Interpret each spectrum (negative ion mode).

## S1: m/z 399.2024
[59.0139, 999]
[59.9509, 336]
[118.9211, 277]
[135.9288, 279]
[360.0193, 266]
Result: Ion formula C20H31O8-; adduct and structure open. A better scan would help confirm this. Some main peaks are unassigned, so the spectrum may be mixed. The spectrum may be mixed. Retention time: 249 s. CE 30.

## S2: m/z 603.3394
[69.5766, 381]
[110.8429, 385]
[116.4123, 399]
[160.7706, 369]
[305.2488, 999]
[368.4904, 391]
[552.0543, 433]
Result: Best ion formula, uncertain: C30H51O12-. A better scan would help confirm this. Some main peaks are unassigned, so the spectrum may be mixed. Retention time: 180 s. CE 30.

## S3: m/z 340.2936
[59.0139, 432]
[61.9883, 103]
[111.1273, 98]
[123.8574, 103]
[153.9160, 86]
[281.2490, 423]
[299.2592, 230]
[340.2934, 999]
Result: Best ion formula, uncertain: C21H39O3-. The selected precursor is its M+1 isotope peak. (p = 0.67). Retention time: 230 s. CE 30.

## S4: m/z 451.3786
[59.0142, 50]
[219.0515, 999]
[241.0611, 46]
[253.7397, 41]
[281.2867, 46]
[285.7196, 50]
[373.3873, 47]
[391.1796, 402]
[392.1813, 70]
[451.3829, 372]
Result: Best ion formula, uncertain: C28H51O4-. A better scan would help confirm this. Some main peaks are unassigned, so the spectrum may be mixed. The spectrum may be mixed. Retention time: 217 s. CE 30.

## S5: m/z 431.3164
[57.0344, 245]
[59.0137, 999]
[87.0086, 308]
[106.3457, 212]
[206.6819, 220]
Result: Ion formula C27H43O4-; adduct and structure open. (p = 0.92) The spectrum may be mixed. Retention time: 245 s. CE 30.
Assigned peaks: 87.0086 C3H3O3-; 59.0137 C2H3O2-; 57.0344 C3H5O-

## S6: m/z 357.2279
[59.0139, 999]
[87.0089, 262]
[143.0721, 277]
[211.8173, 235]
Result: Best ion formula, uncertain: C19H33O6-. (p = 0.64) The spectrum may be mixed. Retention time: 116 s. CE 30.
Assigned peaks: 143.0721 C7H11O3-; 87.0089 C3H3O3-; 59.0139 C2H3O2-

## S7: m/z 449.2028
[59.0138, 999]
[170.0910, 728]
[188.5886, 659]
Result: Best ion formula, uncertain: C20H33O11-. This ion alone may not settle the call. Some main peaks are unassigned, so the spectrum may be mixed. The spectrum may be mixed. Retention time: 256 s. CE 30.

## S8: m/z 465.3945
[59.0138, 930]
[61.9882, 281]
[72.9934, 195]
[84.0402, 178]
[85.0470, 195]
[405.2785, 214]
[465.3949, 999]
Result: No confident match or formula. The spectrum may be mixed. Retention time: 249 s. CE 30.

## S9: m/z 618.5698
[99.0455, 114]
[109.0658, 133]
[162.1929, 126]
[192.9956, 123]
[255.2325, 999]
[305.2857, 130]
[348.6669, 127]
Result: Unknown. Retention time: 264 s. CE 30.

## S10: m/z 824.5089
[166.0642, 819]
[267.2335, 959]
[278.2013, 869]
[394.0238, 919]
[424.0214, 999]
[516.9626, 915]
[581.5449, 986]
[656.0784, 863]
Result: Best ion formula, uncertain: C44H75NO11P-. A better scan would help confirm this. Retention time: 273 s. CE 30.

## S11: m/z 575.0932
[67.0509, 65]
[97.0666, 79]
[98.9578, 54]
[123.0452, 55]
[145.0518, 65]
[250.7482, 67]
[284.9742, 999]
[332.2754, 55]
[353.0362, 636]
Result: No confident match or formula. Retention time: 209 s. CE 30.

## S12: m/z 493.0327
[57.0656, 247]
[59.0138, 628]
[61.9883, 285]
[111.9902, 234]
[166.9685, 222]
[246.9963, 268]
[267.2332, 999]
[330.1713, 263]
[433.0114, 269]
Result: No annotation. The spectrum may be mixed. Retention time: 152 s. CE 30.

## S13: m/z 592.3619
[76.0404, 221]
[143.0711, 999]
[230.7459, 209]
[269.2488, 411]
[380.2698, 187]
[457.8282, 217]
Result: Formula candidates: C29H55NO9P- (73% of fragment height). Retention time: 235 s. CE 30.

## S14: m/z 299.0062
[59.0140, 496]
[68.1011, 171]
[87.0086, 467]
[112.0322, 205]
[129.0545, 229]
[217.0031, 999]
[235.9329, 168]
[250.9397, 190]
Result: Unassigned. The spectrum may be mixed. Retention time: 139 s. CE 30.

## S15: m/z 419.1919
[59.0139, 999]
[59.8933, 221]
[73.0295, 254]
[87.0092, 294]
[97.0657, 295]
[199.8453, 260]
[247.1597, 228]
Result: Ion formula C19H31O10-; adduct and structure open. A better scan would help confirm this. (p = 0.95) The spectrum may be mixed. Retention time: 131 s. CE 30.
Assigned peaks: 97.0657 C6H9O-; 87.0092 C3H3O3-; 73.0295 C3H5O2-; 59.0139 C2H3O2-

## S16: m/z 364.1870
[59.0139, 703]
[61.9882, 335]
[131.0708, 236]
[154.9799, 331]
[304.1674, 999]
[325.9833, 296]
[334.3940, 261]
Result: Ion formula C18H26N3O5-; adduct and structure open. A better scan would help confirm this. (p = 0.93) The spectrum may be mixed. Retention time: 180 s. CE 30.
Assigned peaks: 304.1674 C16H22N3O3- (C2H4O2 lost); 131.0708 C6H11O3-; 59.0139 C2H3O2-

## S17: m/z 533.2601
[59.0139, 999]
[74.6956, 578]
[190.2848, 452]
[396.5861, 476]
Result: Best ion formula, uncertain: C25H41O12-. This ion alone may not settle the call. Some main peaks are unassigned, so the spectrum may be mixed. The spectrum may be mixed. Retention time: 177 s. CE 30.

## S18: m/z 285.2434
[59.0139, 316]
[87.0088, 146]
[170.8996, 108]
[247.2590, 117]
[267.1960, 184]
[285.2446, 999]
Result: Best ion formula, uncertain: C17H33O3-. A better scan would help confirm this. (p = 0.86) The spectrum may be mixed. Retention time: 133 s. CE 30.
Assigned peaks: 285.2446 precursor; 87.0088 C3H3O3-; 59.0139 C2H3O2-

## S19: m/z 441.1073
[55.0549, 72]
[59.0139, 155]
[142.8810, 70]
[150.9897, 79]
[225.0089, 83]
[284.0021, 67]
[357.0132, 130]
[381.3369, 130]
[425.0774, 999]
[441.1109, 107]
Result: Best ion formula, uncertain: C20H18ClN6O4-. A better scan would help confirm this. (p = 0.70). Retention time: 215 s. CE 30.
Ranked candidates for C20H18N6O4 [M+Cl]-: CC(=O)OCCN(CCC#N)c1ccc(N=Nc2ccc([N+](=O)[O-])cc2C#N)cc1 (0.29); none of these (0.71)
Assigned peaks: 441.1109 precursor; 425.0774 C19H14ClN6O4- (CH4 lost); 59.0139 C2H3O2-; 55.0549 C4H7-

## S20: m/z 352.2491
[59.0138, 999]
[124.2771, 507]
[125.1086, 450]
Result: Ion formula C20H34NO4-; adduct and structure open. A better scan would help confirm this. (p = 0.92). Retention time: 136 s. CE 30.
Assigned peaks: 59.0138 C2H3O2-

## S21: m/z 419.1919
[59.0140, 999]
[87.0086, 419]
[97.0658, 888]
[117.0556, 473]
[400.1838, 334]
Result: Best ion formula, uncertain: C19H31O10-. (p = 0.72) The spectrum may be mixed. Retention time: 174 s. CE 30.
Assigned peaks: 117.0556 C5H9O3-; 97.0658 C6H9O-; 87.0086 C3H3O3-; 59.0140 C2H3O2-

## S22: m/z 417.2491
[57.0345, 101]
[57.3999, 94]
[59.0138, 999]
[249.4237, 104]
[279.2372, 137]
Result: Best ion formula, uncertain: C21H37O8-. (p = 0.50) The spectrum may be mixed. Retention time: 256 s. CE 30.
Assigned peaks: 59.0138 C2H3O2-; 57.0345 C3H5O-

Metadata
Instrument: Thermo Orbitrap ID-X Tribrid
Study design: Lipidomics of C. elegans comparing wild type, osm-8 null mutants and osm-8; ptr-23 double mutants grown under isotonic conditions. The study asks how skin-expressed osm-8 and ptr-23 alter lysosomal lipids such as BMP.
Method: negative mode lipidomics, C18
Run type: pooled QC
This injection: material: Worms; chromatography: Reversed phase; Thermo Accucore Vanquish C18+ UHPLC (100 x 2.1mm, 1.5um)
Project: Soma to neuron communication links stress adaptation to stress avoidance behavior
